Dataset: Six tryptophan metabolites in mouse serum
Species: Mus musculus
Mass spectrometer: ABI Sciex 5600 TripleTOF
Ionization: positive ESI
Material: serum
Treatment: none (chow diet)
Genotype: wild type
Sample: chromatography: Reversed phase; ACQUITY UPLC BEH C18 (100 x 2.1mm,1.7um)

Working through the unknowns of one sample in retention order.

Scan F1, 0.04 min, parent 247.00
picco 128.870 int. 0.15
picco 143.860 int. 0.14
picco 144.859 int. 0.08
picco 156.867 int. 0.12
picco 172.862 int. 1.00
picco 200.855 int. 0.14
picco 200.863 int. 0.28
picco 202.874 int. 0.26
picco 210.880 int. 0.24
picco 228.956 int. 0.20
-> Likely inorganic or metal-containing ion.

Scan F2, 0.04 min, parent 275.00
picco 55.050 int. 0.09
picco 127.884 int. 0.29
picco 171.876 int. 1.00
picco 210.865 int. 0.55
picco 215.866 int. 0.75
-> Likely inorganic or metal-containing ion. A better scan would help confirm this.

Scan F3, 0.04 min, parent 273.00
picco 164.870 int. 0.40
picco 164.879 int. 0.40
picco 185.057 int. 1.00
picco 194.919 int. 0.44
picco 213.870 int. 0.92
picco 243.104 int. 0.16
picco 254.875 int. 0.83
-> Likely inorganic or metal-containing ion. A better scan would help confirm this.

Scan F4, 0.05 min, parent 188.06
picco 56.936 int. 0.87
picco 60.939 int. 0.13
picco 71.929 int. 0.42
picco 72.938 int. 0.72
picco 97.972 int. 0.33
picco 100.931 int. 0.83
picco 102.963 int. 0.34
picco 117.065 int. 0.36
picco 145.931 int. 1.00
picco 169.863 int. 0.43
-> Likely inorganic or metal-containing ion. A better scan would help confirm this.

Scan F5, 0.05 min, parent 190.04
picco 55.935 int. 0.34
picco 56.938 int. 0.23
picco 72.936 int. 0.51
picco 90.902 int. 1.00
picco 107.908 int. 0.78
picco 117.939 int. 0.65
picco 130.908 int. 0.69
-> Likely inorganic or metal-containing ion. A better scan would help confirm this.

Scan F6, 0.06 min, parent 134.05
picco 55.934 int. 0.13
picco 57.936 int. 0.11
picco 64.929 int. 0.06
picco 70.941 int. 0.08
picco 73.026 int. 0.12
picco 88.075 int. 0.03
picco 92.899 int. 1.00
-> Likely inorganic or metal-containing ion.

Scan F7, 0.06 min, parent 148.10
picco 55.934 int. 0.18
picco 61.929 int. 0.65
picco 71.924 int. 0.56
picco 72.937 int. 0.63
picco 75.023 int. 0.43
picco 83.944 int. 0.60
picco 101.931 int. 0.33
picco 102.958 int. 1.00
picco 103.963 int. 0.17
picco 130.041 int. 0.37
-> Likely inorganic or metal-containing ion. A better scan would help confirm this.

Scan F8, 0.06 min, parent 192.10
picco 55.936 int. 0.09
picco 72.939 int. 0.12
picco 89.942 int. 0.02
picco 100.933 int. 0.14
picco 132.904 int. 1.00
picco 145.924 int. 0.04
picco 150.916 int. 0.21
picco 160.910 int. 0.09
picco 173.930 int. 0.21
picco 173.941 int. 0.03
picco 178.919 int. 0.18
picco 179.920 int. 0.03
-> Likely inorganic or metal-containing ion. The spectrum may be mixed.

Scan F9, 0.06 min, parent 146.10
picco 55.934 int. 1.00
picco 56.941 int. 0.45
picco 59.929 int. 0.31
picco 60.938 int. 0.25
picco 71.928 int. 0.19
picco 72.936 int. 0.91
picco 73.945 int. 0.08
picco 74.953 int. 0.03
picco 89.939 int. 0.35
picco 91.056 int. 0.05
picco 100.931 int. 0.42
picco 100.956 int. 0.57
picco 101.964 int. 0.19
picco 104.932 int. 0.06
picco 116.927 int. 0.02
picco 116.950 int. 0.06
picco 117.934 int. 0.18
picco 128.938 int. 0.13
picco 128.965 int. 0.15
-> Likely inorganic or metal-containing ion.

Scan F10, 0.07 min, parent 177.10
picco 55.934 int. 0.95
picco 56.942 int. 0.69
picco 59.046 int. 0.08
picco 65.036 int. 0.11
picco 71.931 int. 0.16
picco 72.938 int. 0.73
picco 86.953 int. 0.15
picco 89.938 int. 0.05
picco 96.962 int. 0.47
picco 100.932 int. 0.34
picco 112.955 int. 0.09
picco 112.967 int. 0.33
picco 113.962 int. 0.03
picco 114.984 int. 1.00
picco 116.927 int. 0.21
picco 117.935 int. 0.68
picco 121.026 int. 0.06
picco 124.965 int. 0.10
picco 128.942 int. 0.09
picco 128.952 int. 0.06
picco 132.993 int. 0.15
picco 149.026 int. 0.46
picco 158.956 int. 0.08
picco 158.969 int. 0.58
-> Likely inorganic or metal-containing ion. The spectrum may be mixed.

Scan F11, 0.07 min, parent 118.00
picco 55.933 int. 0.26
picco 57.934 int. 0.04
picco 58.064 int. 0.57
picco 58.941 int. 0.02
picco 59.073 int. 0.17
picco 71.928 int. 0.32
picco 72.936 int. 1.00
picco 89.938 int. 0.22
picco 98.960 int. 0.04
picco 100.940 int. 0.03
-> Likely inorganic or metal-containing ion.

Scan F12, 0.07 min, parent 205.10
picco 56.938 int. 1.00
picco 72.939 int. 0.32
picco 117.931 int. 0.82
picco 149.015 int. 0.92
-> Likely inorganic or metal-containing ion. A better scan would help confirm this.

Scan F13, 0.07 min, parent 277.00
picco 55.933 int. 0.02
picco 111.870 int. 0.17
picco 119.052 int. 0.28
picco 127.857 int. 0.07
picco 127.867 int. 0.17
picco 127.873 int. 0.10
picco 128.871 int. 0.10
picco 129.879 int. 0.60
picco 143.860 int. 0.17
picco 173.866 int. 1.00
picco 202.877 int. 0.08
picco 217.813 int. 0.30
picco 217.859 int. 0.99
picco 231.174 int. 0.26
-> Likely inorganic or metal-containing ion.

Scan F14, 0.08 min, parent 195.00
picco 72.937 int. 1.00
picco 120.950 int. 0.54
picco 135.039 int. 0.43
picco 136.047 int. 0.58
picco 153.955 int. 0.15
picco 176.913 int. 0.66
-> Likely inorganic or metal-containing ion. A better scan would help confirm this.

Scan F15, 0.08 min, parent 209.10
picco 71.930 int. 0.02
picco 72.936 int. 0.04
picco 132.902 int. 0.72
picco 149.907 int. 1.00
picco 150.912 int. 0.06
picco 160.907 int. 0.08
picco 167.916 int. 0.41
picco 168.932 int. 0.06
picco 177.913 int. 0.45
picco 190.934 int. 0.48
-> Likely inorganic or metal-containing ion.

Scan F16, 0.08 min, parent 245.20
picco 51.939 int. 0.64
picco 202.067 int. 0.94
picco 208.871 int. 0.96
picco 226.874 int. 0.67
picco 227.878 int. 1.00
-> Likely inorganic or metal-containing ion. A better scan would help confirm this.

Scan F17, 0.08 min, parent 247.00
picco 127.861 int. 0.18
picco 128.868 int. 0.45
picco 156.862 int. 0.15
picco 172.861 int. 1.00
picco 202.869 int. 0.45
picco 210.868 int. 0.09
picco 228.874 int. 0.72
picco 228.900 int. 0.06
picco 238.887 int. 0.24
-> Likely inorganic or metal-containing ion.

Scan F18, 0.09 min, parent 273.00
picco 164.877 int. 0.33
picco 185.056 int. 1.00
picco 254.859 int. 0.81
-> Likely inorganic or metal-containing ion. A better scan would help confirm this.

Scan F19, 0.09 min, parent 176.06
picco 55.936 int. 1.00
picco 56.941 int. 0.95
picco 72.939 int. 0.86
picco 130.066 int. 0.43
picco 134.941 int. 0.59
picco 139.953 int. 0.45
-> Likely inorganic or metal-containing ion.
